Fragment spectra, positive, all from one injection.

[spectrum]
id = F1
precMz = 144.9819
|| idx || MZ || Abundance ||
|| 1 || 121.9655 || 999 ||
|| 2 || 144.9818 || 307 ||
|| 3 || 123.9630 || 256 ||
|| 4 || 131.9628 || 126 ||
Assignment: Likely inorganic or metal-containing ion. Confidence 0.80. tR 589 s.

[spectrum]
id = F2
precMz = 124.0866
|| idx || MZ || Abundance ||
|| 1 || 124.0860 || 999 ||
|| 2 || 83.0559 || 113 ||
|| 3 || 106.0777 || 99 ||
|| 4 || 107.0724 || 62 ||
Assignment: Ion C6H10N3+, likely [M+H]+ of C6H9N3; structure open. tR 550 s.

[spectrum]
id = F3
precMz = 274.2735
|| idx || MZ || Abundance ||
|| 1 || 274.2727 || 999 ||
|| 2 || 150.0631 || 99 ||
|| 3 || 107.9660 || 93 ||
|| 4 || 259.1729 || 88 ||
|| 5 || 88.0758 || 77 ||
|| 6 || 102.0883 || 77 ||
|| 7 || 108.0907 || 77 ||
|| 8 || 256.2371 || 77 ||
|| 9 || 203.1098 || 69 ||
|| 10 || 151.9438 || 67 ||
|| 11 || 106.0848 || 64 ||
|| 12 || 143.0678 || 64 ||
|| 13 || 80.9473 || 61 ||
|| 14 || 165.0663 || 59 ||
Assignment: Best ion formula, uncertain: C16H36NO2+. tR 566 s.

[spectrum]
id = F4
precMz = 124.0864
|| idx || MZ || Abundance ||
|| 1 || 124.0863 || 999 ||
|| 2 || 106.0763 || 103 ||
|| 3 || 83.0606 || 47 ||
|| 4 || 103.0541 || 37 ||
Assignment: Best ion formula, uncertain: C6H10N3+. tR 585 s.

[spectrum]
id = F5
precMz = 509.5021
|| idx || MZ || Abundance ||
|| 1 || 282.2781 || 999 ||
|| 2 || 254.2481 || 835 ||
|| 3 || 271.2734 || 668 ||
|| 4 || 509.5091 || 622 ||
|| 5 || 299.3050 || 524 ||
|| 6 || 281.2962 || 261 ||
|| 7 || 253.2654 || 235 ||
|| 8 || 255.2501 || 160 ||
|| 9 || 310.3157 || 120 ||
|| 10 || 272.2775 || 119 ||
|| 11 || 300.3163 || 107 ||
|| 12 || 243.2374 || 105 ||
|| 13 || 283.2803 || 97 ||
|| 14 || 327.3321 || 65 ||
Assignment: Ranked ion formulas (unconfirmed): C32H65N2O2+, score 0.35. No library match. tR 558 s.

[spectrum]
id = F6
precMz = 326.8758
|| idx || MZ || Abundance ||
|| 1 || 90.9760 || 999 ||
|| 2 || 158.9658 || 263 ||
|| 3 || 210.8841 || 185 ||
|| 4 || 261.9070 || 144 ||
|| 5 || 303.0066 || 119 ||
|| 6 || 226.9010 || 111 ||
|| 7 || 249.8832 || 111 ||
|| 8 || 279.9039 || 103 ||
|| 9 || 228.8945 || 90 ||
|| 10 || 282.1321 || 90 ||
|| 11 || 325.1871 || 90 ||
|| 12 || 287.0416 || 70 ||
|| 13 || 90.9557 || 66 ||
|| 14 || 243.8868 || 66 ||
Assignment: Likely salt cluster ion: C2H4O4Cl2F3Na3K+. A better scan would help confirm this. Confidence 0.95. tR 588 s.

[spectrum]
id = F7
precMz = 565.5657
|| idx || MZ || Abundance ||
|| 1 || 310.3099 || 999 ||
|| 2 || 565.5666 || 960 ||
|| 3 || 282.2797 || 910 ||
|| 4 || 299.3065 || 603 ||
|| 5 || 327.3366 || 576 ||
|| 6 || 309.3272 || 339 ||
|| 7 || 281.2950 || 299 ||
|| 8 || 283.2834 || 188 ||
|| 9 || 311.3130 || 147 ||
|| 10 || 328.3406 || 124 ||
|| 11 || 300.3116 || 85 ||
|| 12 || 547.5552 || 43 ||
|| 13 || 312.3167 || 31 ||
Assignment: Likely N-[2-(hexadecanoylamino)ethyl]octadecanamide, CCCCCCCCCCCCCCCCCC(=O)NCCNC(=O)CCCCCCCCCCCCCCC or a close isomer (C36H72N2O2, [M+H]+). Class: Fatty Acyls. Confidence 0.73. tR 572 s.
Ranked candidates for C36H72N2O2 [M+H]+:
- 73% N-[2-(hexadecanoylamino)ethyl]octadecanamide, CCCCCCCCCCCCCCCCCC(=O)NCCNC(=O)CCCCCCCCCCCCCCC
- 27% none of these
Peak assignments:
- 565.5666: C36H73N2O2+ (precursor)
- 547.5552: C36H71N2O+ (loss of H2O)
- 327.3366: C20H43N2O+
- 310.3099: C20H40NO+
- 309.3272: C20H41N2+
- 299.3065: C18H39N2O+
- 282.2797: C18H36NO+
- 281.2950: C18H37N2+

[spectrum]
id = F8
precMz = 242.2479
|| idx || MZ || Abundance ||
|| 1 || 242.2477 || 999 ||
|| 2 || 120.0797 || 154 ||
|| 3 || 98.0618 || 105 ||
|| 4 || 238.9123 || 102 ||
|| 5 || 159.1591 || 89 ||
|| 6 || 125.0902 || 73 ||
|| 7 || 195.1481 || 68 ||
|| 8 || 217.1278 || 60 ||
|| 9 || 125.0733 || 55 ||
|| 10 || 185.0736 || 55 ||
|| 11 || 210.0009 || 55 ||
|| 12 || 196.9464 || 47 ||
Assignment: Best ion formula, uncertain: C15H32NO+. A better scan would help confirm this. tR 358 s.

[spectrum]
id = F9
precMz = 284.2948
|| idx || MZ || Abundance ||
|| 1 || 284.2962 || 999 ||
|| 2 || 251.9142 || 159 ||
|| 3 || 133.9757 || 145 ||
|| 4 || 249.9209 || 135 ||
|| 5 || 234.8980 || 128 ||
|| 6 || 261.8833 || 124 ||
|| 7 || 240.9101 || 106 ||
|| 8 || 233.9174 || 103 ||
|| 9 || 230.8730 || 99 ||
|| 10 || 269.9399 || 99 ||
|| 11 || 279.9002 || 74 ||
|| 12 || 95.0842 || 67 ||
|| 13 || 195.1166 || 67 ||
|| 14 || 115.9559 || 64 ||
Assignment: Best ion formula, uncertain: C18H38NO+. tR 469 s.

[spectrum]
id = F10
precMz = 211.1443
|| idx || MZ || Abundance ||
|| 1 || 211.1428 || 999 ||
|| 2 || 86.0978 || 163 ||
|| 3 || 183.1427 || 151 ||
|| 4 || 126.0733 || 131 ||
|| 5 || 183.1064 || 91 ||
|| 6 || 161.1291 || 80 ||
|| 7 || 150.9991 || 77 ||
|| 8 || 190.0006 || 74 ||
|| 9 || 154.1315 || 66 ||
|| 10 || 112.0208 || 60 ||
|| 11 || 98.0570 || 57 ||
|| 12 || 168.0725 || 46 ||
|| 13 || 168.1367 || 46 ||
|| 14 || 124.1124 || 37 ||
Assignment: Ion C11H19N2O2+, likely [M+H]+ of C11H18N2O2; structure open. tR 537 s.

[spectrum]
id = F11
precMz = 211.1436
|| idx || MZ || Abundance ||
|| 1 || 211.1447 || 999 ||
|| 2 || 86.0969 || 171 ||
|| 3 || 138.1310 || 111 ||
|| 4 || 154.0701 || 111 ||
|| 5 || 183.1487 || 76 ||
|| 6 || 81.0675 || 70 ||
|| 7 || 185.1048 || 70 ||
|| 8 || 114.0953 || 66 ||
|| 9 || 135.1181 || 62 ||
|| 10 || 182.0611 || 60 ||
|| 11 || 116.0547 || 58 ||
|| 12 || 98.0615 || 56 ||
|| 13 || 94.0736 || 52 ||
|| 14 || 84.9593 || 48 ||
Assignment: Tentatively Cyclo(proline-leucine), CC(C)CC1NC(=O)C2CCCN2C1=O or a related isomer (C11H18N2O2, [M+H]+). tR 410 s.

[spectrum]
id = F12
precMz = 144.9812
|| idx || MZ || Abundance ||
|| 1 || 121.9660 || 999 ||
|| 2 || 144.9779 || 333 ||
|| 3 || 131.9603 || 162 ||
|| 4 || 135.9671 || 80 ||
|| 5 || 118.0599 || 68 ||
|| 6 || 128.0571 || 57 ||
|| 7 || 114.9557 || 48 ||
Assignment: Best ion formula, uncertain: C2H7ClO3P+. A better scan would help confirm this. Some main peaks are unassigned, so the spectrum may be mixed. tR 516 s.

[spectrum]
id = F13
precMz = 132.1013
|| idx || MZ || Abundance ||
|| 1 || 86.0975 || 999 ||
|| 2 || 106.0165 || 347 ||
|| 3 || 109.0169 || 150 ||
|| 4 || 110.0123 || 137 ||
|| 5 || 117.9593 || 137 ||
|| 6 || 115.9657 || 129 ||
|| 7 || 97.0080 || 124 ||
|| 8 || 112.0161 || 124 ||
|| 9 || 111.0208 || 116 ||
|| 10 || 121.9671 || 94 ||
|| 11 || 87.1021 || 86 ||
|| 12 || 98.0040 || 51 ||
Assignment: The ion is C6H14NO2+. Some main peaks are unassigned, so the spectrum may be mixed. tR 486 s.

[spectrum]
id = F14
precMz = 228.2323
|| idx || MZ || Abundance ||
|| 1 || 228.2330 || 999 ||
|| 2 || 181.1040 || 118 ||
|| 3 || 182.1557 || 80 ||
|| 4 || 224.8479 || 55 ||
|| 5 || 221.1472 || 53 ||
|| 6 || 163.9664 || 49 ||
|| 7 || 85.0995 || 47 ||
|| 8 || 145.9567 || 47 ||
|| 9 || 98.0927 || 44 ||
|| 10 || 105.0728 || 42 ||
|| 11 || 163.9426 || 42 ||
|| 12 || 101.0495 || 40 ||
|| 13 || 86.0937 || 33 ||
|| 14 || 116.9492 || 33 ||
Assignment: Best ion formula, uncertain: C14H30NO+. A better scan would help confirm this. tR 374 s.

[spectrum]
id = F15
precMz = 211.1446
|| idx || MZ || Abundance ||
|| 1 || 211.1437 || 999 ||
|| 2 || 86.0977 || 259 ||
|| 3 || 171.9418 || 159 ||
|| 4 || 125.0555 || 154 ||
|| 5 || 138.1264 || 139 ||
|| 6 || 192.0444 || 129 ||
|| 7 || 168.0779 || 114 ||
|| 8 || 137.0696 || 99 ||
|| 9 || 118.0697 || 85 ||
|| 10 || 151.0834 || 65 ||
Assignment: Ion C11H19N2O2+, likely [M+H]+ of C11H18N2O2; structure open. tR 507 s.

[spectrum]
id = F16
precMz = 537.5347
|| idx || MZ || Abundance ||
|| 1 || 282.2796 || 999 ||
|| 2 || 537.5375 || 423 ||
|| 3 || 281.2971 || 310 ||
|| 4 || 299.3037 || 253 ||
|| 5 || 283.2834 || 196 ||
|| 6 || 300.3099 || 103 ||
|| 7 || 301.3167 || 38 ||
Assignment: Tentatively N-[2-(hexadecanoylamino)ethyl]hexadecanamide, CCCCCCCCCCCCCCCC(=O)NCCNC(=O)CCCCCCCCCCCCCCC or a related isomer (C34H68N2O2, [M+H]+). Class: Fatty Acyls. A better scan would help confirm this. Confidence 0.63. tR 447 s.
Ranked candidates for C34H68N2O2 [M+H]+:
- 63% N-[2-(hexadecanoylamino)ethyl]hexadecanamide, CCCCCCCCCCCCCCCC(=O)NCCNC(=O)CCCCCCCCCCCCCCC
- 37% none of these
Peak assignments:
- 537.5375: C34H69N2O2+ (precursor)
- 299.3037: C18H39N2O+
- 282.2796: C18H36NO+

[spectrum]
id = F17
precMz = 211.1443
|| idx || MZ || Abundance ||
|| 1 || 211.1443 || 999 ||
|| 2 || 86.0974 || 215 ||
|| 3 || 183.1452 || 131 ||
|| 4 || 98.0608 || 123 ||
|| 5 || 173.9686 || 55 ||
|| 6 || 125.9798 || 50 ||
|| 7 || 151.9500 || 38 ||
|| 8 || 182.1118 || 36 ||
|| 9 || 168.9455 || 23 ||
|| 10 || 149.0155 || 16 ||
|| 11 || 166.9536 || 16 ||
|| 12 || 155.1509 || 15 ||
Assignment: Ion C11H19N2O2+, likely [M+H]+ of C11H18N2O2; structure open. Class: Carboxylic acids and derivatives. Confidence 0.80. tR 377 s.
Ranked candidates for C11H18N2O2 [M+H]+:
- 7% Cyclo(proline-leucine), CC(C)CC1NC(=O)C2CCCN2C1=O
- 3% CCCCC1NC(=O)C2CCCN2C1=O
- 90% none of these
Peak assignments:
- 211.1443: C11H19N2O2+ (precursor)
- 98.0608: C5H8NO+ (loss of C6H11NO)
- 86.0974: C5H12N+ (loss of C6H7NO2)

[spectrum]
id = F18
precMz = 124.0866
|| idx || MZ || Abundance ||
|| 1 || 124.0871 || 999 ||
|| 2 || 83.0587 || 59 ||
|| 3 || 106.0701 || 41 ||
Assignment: The ion is C6H10N3+. A better scan would help confirm this. tR 521 s.

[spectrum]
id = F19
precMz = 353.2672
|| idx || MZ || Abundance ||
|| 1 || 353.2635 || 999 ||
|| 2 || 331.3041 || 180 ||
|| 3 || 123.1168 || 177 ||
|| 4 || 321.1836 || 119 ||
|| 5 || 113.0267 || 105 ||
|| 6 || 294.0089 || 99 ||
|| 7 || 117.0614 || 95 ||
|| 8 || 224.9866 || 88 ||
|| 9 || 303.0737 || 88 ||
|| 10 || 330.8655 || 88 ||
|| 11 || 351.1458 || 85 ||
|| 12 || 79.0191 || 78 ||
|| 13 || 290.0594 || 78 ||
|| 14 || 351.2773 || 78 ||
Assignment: The ion is C19H38NaO4+. This ion alone may not settle the call. tR 371 s.

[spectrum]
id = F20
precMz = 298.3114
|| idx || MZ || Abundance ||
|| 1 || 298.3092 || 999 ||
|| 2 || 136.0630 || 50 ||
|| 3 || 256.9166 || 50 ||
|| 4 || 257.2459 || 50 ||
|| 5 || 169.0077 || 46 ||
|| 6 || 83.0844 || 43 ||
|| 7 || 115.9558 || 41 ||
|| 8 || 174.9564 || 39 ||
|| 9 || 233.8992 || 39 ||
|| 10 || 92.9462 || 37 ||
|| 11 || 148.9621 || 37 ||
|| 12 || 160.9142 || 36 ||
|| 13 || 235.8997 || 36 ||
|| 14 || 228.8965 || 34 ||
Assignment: The ion is C19H40NO+. A better scan would help confirm this. tR 455 s.

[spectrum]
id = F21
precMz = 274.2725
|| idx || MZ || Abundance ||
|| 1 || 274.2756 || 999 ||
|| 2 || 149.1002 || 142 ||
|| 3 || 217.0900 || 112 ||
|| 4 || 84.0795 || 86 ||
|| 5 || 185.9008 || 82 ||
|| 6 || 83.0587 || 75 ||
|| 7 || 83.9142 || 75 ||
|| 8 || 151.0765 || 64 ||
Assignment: Best ion formula, uncertain: C16H36NO2+. A better scan would help confirm this. tR 534 s.

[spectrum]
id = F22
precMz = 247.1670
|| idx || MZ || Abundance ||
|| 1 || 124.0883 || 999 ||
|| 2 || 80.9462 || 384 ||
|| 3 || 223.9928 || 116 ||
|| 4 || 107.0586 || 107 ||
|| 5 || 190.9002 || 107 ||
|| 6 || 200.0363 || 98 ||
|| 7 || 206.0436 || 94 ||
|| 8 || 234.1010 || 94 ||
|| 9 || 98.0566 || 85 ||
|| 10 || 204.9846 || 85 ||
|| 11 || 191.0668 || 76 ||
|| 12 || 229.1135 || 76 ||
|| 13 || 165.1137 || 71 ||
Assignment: Best ion formula, uncertain: C12H19N6+. A better scan would help confirm this. tR 587 s.

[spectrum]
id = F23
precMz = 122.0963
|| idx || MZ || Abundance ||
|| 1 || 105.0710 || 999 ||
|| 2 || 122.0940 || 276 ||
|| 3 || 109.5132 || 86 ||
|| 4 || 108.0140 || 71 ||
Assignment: Best ion formula, uncertain: C8H12N+. A better scan would help confirm this. tR 435 s.

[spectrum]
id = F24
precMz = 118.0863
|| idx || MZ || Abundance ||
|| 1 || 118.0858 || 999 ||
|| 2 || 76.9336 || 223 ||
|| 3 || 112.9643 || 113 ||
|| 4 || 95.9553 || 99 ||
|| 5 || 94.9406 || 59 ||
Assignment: The ion is C5H12NO2+. tR 467 s.

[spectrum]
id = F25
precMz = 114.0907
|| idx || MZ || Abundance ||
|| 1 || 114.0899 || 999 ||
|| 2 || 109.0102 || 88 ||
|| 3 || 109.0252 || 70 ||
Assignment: The ion is C6H12NO+. A better scan would help confirm this. tR 477 s.

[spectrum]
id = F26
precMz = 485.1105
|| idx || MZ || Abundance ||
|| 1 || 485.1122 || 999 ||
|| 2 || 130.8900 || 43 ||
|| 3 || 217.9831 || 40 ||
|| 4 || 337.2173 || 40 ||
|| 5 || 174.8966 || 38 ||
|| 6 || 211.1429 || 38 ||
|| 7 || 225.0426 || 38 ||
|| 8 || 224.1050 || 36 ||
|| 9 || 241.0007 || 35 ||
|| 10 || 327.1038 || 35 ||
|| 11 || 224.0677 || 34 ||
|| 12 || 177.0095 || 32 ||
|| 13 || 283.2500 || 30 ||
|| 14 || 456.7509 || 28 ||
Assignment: Best ion formula, uncertain: C23H21F3N2NaO3S+. This ion alone may not settle the call. Confidence 0.78. tR 356 s.
Peak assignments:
- 485.1122: C23H21F3N2NaO3S+ (precursor)
- 211.1429: C11H19N2O2+

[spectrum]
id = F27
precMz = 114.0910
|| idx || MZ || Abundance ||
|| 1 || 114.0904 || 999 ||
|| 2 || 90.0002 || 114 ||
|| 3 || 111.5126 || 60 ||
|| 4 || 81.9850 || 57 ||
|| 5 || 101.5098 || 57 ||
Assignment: The ion is C6H12NO+. A better scan would help confirm this. tR 525 s.

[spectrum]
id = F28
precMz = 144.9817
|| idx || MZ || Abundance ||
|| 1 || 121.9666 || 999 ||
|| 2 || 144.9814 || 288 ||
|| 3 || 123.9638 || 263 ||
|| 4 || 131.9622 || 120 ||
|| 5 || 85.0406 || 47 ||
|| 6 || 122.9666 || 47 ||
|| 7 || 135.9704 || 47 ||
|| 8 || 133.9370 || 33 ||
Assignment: Likely inorganic or metal-containing ion. Confidence 0.80. tR 553 s.

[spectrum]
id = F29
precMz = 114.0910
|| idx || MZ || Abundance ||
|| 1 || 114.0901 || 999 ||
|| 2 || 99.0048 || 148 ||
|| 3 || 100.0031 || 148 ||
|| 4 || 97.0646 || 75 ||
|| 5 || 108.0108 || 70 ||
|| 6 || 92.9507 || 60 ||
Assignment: The ion is C6H12NO+. tR 511 s.

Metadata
Organism listed for the study: Homo sapiens
Mass spectrometer: maXis
Study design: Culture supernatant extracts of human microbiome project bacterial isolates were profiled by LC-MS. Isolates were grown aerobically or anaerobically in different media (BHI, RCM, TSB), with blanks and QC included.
Material: culture supernatant
Strain: Propionibacterium acnes HL002PA3
Setting: anaerobic
Extract: SPE, 100% methanol elution
Method: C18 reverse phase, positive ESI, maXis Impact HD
Medium: reinforced clostridial medium
Dataset: HMP cultures full set
